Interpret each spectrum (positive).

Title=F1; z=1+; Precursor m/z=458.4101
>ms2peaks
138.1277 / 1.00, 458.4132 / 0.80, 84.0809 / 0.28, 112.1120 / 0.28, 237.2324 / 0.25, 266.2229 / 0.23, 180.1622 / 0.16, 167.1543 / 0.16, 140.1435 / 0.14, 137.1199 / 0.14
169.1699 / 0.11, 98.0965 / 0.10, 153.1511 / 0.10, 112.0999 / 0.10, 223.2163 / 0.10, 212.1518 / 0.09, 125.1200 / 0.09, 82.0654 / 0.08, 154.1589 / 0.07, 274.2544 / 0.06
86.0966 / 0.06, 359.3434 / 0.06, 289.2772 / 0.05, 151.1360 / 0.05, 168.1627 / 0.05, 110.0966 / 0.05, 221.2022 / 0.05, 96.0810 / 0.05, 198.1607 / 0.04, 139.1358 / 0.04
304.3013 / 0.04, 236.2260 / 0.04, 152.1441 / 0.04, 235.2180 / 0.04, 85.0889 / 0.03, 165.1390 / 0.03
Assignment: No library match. Ranked ion formulas (unconfirmed): C29H52N3O+ (score 0.50, explains 93%). If right, neutral C29H51N3O, [M+H]+. If C29H52N3O+: peaks explained: 266.2229 C15H28N3O+, 237.2324 C15H29N2+, 223.2163 C14H27N2+, 221.2022 C14H25N2+, 198.1607 C10H20N3O+, 169.1699 C10H21N2+, 167.1543 C10H19N2+, 154.1589 C10H20N+, 140.1435 C9H18N+, 138.1277 C9H16N+, 112.1120 C7H14N+, 110.0966 C7H12N+, 98.0965 C6H12N+, 96.0810 C6H10N+, 86.0966 C5H12N+, 84.0809 C5H10N+, 82.0654 C5H8N+. Eluted at 776 s.

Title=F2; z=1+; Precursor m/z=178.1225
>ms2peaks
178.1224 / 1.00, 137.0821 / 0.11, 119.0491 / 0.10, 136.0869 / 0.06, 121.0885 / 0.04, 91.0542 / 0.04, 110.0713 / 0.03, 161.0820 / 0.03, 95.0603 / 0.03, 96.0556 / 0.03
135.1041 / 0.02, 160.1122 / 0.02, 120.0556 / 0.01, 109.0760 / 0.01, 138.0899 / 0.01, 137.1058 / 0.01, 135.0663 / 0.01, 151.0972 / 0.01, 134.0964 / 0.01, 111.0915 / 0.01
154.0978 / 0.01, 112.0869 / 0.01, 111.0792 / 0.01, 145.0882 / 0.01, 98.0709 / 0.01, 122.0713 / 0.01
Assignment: Ion formula C11H16NO+; adduct and structure open. A better scan would help confirm this. Eluted at 780 s.

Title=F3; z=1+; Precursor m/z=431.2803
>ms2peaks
431.2803 / 1.00 <C27H35N4O+ (precursor)>, 128.0816 / 0.19 <C5H10N3O+>, 312.2975 / 0.17, 190.1588 / 0.16 <C13H20N+>, 141.0697 / 0.11 <C11H9+>, 389.2584 / 0.10 <C26H33N2O+ (loss of CH2N2)>, 155.0852 / 0.06 <C12H11+>, 86.0600 / 0.06 <C4H8NO+>, 414.2538 / 0.05 <C27H32N3O+ (loss of NH3)>, 134.0962 / 0.05 <C9H12N+>
311.2941 / 0.05, 215.1541 / 0.04 <C14H19N2+>, 267.1813 / 0.03, 232.1807 / 0.03 <C14H22N3+>, 112.0868 / 0.03 <C5H10N3+>, 110.0963 / 0.03 <C7H12N+>, 372.2384 / 0.02, 181.1008 / 0.02 <C14H13+>, 333.1960 / 0.02 <C22H25N2O+ (loss of C5H10N2)>, 188.1432 / 0.02 <C13H18N+>
179.0853 / 0.02 <C14H11+>, 85.0760 / 0.02 <C4H9N2+>, 167.0852 / 0.01 <C13H11+>, 174.1275 / 0.01 <C12H16N+>, 122.0963 / 0.01 <C8H12N+>, 91.0541 / 0.01 <C7H7+>, 162.1275 / 0.01 <C11H16N+>, 136.1118 / 0.01 <C9H14N+>, 148.1117 / 0.01 <C10H14N+>, 93.0698 / 0.01 <C7H9+>
135.0915 / 0.01 <C8H11N2+>, 84.0808 / 0.01 <C5H10N+>, 160.1118 / 0.01 <C11H14N+>, 108.0807 / 0.01 <C7H10N+>, 95.0602 / 0.01 <C5H7N2+>, 106.0649 / 0.01 <C7H8N+>
Assignment: Ion formula probably C27H35N4O+. Eluted at 783 s.

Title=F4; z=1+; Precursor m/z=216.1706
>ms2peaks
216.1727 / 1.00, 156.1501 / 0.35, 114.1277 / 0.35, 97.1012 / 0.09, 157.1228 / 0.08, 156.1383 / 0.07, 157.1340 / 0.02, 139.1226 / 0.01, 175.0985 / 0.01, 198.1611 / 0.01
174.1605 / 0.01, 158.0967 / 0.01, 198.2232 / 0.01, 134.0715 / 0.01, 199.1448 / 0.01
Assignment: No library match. No formula scored well. Losses from the precursor: C2H4O2 to 156.1501. Fragments with one fitting formula: 157.1340 C8H17N2O+, 156.1383 C9H18NO+, 114.1277 C7H16N+, 97.1012 C7H13+. Eluted at 787 s.

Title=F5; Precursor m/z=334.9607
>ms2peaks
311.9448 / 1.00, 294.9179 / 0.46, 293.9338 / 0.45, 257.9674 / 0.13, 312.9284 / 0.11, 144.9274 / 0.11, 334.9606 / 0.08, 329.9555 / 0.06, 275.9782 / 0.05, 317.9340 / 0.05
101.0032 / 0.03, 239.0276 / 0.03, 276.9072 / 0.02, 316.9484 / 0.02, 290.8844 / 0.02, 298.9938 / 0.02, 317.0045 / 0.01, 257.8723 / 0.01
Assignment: Reads as inorganic or metal-containing ion. Eluted at 797 s.

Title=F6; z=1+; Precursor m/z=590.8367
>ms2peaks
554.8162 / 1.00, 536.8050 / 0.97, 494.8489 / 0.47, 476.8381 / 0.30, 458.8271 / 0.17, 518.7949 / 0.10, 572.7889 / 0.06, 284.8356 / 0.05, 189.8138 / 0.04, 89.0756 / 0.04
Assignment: Reads as inorganic or metal-containing ion. Eluted at 824 s.

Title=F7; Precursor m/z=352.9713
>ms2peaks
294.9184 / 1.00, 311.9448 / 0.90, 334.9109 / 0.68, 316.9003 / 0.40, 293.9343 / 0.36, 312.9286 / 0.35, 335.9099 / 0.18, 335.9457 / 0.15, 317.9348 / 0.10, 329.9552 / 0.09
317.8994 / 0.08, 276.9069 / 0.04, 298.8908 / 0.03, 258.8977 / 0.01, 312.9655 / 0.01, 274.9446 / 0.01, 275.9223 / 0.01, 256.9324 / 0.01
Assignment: Reads as inorganic or metal-containing ion. Eluted at 826 s.

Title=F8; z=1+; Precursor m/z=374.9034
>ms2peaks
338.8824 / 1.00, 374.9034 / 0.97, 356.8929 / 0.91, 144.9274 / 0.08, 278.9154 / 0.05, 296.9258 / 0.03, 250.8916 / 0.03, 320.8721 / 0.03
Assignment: Reads as inorganic or metal-containing ion. Eluted at 838 s.

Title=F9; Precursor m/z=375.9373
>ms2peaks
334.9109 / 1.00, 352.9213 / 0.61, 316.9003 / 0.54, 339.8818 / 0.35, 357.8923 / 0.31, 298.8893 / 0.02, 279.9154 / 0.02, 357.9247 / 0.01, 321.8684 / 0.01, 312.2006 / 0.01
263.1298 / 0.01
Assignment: Reads as inorganic or metal-containing ion. Eluted at 838 s.

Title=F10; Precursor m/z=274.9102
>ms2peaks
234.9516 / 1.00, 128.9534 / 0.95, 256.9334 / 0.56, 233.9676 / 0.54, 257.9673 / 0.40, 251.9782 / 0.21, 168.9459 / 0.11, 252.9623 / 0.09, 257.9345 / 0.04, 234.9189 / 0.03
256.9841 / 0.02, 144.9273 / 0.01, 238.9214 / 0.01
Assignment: Reads as inorganic or metal-containing ion. Eluted at 838 s.

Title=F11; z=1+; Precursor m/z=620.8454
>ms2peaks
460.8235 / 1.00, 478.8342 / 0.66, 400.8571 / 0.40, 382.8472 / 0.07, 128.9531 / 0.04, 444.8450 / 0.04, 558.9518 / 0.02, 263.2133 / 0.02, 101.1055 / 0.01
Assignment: Reads as inorganic or metal-containing ion. Eluted at 841 s.

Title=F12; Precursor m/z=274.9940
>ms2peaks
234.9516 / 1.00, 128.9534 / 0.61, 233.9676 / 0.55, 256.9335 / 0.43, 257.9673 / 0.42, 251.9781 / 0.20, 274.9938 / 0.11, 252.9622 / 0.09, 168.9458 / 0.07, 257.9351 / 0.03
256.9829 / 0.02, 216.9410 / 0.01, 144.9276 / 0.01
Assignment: Reads as inorganic or metal-containing ion. Eluted at 842 s.

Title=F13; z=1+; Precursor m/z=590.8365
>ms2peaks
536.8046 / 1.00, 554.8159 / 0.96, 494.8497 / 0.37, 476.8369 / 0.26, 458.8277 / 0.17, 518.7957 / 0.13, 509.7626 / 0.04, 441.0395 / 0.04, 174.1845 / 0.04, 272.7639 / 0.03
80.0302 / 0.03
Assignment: Reads as inorganic or metal-containing ion. Eluted at 900 s.

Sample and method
Source given for the study: environmental samples
Instrument: Q Exactive
Preparation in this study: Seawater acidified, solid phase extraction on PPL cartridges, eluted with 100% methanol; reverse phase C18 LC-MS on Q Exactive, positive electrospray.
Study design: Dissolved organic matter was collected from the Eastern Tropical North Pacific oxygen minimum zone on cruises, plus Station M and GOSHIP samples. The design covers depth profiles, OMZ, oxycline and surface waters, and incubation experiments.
Extract: solid phase extraction (PPL), methanol
Material: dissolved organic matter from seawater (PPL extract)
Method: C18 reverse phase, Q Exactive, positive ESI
Project: Lab ETNP 2017 and 2018
Repository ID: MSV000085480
